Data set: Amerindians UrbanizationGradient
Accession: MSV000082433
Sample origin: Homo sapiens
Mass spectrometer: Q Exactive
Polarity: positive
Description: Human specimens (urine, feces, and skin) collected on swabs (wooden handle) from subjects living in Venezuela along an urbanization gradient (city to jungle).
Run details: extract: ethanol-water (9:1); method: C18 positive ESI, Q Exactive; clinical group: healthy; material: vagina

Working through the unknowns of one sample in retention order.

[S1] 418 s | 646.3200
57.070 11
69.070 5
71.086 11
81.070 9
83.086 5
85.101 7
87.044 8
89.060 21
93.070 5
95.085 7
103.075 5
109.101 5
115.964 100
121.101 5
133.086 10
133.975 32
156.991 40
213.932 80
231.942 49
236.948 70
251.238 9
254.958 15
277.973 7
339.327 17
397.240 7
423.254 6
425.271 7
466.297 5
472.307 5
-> Low-mass fragments fit 89.060 C4H9O2+, 71.086 C5H11+, 57.070 C4H9+. Often a marker: 89.060 (polyethylene glycol unit); isomers are possible.

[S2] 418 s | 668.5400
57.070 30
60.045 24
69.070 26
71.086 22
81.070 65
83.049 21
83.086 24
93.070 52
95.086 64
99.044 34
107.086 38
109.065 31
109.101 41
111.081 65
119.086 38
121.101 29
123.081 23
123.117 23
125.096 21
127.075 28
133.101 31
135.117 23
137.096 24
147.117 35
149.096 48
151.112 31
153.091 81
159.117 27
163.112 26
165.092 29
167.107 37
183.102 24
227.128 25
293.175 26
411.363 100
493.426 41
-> Low-mass fragments fit 95.086 C7H11+, 93.070 C7H9+, 81.070 C6H9+. Tentative formulas, best first: C46H70NO2+ 0.29.

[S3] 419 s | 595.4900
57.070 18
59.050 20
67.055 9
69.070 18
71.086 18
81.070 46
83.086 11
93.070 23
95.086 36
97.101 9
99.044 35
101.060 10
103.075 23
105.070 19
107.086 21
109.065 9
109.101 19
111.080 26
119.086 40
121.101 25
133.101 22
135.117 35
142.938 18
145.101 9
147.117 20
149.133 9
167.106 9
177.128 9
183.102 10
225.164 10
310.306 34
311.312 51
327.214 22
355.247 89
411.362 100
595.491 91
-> Ion formula probably C36H67O6+. The call may need more than this one scan.

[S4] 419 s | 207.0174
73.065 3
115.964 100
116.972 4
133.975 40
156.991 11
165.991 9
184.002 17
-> Likely inorganic or metal-containing ion. This scan alone may not settle the call.

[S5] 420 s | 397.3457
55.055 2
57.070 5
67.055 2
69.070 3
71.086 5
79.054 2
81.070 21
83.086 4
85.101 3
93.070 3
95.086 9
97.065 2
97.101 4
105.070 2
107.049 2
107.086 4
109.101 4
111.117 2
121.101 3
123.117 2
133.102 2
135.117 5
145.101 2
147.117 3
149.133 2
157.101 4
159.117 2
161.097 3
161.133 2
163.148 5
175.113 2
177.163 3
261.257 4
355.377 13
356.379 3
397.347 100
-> Ion C28H45O+, likely [M+H]+ of C28H44O; structure open. Class: Steroids and steroid derivatives.
Candidates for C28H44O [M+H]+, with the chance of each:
  campesta-3,5-dien-7-one, CC(C)C(C)CCC(C)C1CCC2C3C(=O)C=C4C=CCCC4(C)C3CCC12C 10%
  something else 90%

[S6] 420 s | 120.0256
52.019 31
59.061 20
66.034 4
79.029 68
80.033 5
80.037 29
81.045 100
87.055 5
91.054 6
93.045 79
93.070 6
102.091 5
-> Not annotated.

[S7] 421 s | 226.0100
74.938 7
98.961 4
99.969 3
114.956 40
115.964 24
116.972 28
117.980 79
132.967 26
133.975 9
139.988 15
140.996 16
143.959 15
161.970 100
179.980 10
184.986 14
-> Likely inorganic or metal-containing ion.

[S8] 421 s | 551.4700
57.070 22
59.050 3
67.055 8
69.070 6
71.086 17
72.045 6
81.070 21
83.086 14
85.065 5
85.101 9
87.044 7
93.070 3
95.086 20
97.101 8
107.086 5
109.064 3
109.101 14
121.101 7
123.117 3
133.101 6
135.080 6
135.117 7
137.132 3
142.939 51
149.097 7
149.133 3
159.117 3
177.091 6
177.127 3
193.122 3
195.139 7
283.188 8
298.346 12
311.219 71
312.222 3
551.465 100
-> Low-mass fragments fit 95.086 C7H11+, 81.070 C6H9+, 57.070 C4H9+.

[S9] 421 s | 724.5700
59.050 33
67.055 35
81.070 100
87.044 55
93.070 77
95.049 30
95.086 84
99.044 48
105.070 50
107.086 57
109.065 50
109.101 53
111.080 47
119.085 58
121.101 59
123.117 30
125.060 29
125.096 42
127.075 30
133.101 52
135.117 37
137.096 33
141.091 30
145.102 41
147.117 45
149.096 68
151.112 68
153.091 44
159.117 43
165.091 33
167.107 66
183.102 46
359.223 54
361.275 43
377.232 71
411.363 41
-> Likely the lipid HexCer 34:0;O2 (C40H79NO8, [M+Na]+). This ion alone may not settle the call.

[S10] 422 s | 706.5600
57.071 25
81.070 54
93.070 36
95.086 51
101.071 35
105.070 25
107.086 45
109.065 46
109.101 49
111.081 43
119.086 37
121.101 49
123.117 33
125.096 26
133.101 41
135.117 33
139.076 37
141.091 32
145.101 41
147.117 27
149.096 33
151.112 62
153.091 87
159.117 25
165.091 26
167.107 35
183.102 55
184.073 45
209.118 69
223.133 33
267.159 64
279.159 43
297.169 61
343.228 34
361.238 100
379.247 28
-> Low-mass fragments fit 151.112 C10H15O+, 95.086 C7H11+, 81.070 C6H9+. Tentative formulas, best first: C42H76NO7+ 0.56. The first would be C42H75NO7 as [M+H]+.

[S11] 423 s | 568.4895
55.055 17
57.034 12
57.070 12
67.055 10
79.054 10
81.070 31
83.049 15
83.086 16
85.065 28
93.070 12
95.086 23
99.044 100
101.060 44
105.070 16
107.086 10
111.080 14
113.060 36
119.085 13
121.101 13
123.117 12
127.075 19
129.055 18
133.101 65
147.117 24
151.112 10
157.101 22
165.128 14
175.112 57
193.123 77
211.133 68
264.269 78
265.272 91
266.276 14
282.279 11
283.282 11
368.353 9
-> Low-mass fragments fit 147.117 C11H15+, 85.065 C5H9O+, 81.070 C6H9+.

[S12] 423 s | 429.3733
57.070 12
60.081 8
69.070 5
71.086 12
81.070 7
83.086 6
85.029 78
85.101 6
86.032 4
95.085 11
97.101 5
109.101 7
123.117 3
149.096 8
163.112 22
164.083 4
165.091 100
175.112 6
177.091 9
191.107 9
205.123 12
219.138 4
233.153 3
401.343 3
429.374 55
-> Ion formula probably C29H49O2+. This scan alone may not settle the call.
Candidates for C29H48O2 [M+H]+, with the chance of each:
  Cc1c(C)c2c(c(C)c1O)CCC(C)(C=CCC(C)CCCC(C)CCCC(C)C)O2 20%
  CC(=CCC1=C(C)C(=O)C(C)=C(C)C1=O)CCCC(C)CCCC(C)CCCC(C)C 5%
  something else 75%

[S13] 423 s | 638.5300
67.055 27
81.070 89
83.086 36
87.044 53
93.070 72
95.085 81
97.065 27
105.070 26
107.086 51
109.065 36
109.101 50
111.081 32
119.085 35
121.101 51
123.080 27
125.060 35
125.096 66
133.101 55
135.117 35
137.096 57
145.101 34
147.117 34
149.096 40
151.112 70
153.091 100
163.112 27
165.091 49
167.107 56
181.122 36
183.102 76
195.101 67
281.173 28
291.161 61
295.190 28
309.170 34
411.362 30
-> Low-mass fragments fit 95.085 C7H11+, 93.070 C7H9+, 81.070 C6H9+.

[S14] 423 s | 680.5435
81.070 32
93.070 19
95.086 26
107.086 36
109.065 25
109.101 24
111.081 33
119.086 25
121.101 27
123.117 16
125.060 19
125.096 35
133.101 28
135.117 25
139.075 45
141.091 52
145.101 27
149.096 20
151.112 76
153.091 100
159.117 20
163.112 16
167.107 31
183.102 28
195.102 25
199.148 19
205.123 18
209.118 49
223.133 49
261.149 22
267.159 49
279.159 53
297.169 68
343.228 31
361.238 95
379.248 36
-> Low-mass fragments fit 145.101 C11H13+, 107.086 C8H11+, 81.070 C6H9+. Tentative formulas, best first: C40H74NO7+ 0.46.

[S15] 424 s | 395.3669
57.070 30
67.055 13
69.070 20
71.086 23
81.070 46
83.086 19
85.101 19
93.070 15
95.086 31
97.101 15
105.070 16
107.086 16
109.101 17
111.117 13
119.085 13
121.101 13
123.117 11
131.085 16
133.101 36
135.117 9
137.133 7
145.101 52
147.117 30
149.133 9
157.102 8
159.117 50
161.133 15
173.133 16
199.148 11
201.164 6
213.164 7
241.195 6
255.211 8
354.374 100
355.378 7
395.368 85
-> Ion C29H47+, likely [M+H-2H2O]+ of C29H50O2; structure open. Class: Steroids and steroid derivatives.

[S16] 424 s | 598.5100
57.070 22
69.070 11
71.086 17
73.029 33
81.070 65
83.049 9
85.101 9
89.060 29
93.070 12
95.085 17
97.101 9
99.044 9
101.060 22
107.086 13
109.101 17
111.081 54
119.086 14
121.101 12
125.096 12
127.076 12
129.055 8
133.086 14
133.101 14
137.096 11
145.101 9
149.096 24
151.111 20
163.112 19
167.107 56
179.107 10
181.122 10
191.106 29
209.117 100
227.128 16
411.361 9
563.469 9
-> Low-mass fragments fit 89.060 C4H9O2+, 81.070 C6H9+, 73.029 C3H5O2+. Often a marker: 89.060 (polyethylene glycol unit); isomers are possible.
